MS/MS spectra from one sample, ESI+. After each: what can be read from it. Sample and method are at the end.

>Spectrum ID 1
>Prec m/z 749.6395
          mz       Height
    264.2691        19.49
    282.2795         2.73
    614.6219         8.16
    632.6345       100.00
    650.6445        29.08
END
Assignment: Candidate ion formulas, none certain: C45H85N2O6+ (96% of fragment height). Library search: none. Retention time: 8.9 min.

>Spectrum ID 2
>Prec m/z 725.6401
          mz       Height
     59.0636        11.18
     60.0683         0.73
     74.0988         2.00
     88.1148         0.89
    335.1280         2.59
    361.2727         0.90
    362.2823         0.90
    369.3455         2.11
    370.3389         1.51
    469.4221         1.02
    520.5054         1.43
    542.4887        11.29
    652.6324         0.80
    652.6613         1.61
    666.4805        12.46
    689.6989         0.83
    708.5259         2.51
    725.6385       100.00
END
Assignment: Composition C43H85N2O6+; not identified further. Another ion of the same compound would help confirm this. Retention time: 9.1 min.

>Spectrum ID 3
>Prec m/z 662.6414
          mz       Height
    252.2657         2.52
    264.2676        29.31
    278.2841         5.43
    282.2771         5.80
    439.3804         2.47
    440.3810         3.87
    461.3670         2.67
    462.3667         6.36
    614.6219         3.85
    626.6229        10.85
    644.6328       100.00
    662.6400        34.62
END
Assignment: Mass differences fit H2O to 644.6328, 2 H2O to 626.6229. Main product ions: 644.6328 C43H82NO2+, 626.6229 C43H80NO+, 278.2841 C19H36N+, 264.2676 C18H34N+. A weak lead: Cer 43:2;O2, C43H83NO3, [M+H]+. Retention time: 8.7 min.

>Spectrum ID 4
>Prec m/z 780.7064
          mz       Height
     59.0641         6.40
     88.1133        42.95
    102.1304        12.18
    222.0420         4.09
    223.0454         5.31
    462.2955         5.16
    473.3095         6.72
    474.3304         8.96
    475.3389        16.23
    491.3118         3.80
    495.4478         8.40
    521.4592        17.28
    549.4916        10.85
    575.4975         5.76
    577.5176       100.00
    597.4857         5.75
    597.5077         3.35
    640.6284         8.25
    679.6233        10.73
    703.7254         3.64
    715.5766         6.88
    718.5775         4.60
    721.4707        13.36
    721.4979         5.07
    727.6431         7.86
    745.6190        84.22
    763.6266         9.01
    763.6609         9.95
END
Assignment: Composition C48H94NO6+; not identified further. This scan alone may not settle the call. Retention time: 9.2 min.

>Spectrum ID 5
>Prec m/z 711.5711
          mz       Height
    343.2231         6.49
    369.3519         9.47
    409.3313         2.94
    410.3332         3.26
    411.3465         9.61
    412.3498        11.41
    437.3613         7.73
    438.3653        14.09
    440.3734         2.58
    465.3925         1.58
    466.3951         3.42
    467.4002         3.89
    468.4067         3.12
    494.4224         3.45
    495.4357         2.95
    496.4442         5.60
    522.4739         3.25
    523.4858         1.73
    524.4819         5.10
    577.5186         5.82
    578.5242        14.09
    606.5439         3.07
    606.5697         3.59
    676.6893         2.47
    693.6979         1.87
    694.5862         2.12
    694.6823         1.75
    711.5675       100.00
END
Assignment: Ion formula probably C47H76NaO3+. Another ion of the same compound would help confirm this. Retention time: 9.2 min.

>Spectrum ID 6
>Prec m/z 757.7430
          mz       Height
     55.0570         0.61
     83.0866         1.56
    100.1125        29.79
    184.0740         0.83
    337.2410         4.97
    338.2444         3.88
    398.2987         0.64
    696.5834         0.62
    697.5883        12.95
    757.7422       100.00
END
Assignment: Small ions: 100.1125 C6H14N+, 83.0866 C6H11+. No formula scored well. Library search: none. Retention time: 9.2 min.

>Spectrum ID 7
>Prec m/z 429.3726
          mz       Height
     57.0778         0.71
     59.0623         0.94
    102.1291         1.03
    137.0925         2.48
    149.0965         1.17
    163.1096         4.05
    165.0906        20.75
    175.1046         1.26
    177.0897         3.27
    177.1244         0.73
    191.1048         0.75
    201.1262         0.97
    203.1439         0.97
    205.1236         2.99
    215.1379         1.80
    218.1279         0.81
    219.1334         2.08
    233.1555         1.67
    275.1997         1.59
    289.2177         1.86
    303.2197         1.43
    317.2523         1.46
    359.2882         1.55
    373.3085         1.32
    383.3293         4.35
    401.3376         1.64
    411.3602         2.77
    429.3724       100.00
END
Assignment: Composition C29H49O2+; not identified further. This scan alone may not settle the call. Retention time: 8.7 min.

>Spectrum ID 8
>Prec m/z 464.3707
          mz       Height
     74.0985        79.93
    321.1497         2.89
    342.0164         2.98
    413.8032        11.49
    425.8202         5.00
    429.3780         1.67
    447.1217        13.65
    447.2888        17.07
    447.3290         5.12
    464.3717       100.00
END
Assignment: Ion formula probably C28H50NO4+. This scan alone may not settle the call. Retention time: 8.6 min.

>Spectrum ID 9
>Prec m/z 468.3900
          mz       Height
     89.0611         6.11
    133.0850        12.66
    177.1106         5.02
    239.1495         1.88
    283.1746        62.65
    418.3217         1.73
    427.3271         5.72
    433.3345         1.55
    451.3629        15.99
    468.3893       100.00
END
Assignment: Mass differences fit NH3 to 451.3629. Ion formula probably C24H54NO7+. The call may need more than this one scan. Retention time: 8.8 min.

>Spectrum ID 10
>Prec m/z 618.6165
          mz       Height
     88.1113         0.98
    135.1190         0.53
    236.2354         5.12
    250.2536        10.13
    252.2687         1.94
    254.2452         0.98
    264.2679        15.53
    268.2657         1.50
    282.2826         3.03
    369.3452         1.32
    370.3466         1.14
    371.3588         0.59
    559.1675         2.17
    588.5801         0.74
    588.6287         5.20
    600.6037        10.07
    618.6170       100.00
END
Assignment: Composition C41H80NO2+; not identified further. This scan alone may not settle the call. Retention time: 8.7 min.

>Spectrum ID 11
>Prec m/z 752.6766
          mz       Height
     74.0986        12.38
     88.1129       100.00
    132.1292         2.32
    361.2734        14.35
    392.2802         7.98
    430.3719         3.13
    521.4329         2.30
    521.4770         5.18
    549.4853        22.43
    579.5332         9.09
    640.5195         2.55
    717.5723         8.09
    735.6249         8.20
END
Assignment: Fragment formulas: 579.5332 C37H71O4+, 392.2802 C23H38NO4+, 361.2734 C23H37O3+. Ion formula probably C46H90NO6+. Retention time: 8.8 min.

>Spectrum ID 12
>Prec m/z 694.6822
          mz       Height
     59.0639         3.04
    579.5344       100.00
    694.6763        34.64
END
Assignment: Reads as inorganic or metal-containing ion. Retention time: 8.7 min.

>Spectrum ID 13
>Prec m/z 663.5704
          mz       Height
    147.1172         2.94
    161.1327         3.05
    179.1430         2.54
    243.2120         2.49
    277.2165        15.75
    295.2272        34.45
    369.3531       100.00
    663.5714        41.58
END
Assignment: Main product ions: 369.3531 C27H45+, 295.2272 C18H31O3+. Likely formula C45H74O3 ([M+H]+, ion C45H75O3+). Class: Steroids and steroid derivatives. Retention time: 9.4 min.
Ranked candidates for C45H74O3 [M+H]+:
CCCCCc1oc(CCCCCCC(=O)OC2CCC3(C)C(=CCC4C3CCC3(C)C(C(C)CCCC(C)C)CCC43)C2)c(C)c1C: 0.14
not listed: 0.86

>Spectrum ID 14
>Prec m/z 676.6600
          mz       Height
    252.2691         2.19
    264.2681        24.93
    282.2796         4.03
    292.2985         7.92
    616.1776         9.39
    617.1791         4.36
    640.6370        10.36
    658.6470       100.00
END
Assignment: Fragments: 658.6470 C44H84NO2+, 264.2681 C18H34N+. A weak lead: Cer 44:2;O2, C44H85NO3, [M+H]+. Retention time: 8.9 min.

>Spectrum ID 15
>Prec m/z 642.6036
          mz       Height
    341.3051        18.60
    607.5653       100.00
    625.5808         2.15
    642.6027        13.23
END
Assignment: Fragment formulas: 607.5653 C39H75O4+, 341.3051 C21H41O3+. Ion formula probably C39H80NO5+. Retention time: 8.9 min.

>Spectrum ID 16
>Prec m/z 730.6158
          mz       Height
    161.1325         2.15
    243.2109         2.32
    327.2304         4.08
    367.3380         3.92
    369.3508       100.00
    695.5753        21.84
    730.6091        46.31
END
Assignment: Fragments: 695.5753 C49H75O2+, 369.3508 C27H45+. Probably CE 22:6;O, C49H76O3, as [M+NH4]+. Retention time: 9.1 min.

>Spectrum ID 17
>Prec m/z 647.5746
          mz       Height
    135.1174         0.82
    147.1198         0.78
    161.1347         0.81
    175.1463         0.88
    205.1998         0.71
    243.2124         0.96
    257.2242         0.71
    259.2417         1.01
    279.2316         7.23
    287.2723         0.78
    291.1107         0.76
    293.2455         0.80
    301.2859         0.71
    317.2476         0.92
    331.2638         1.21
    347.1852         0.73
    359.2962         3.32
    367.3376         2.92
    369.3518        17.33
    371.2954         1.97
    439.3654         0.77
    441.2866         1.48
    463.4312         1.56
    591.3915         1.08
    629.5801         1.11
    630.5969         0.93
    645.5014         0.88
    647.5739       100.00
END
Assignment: Main product ions: 369.3518 C27H45+, 367.3376 C27H43+, 359.2962 C24H39O2+, 279.2316 C18H31O2+. Probably CE 18:3, C45H74O2, as [M+H]+. Retention time: 9.3 min.

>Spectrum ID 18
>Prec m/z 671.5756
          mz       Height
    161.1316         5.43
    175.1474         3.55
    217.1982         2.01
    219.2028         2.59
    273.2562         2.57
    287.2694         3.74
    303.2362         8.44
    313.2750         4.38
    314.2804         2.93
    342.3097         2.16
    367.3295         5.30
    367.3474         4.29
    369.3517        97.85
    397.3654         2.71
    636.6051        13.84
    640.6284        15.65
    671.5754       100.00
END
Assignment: Probably CE 20:5, C47H74O2, as [M+H]+. This scan alone may not settle the call. Retention time: 9.2 min.

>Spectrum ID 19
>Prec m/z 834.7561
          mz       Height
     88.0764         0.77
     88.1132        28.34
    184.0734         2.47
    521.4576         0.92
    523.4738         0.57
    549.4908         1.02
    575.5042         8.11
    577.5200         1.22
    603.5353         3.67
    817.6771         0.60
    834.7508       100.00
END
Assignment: Assigned ions: 603.5353 C39H71O4+, 577.5200 C37H69O4+, 575.5042 C37H67O4+. Composition C52H100NO6+; not identified further. Retention time: 9.5 min.

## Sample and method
Source: Homo sapiens
Clinical group: Sudden Infant Death Syndrome
Material: postmortem serum
Method: positive mode
Dataset: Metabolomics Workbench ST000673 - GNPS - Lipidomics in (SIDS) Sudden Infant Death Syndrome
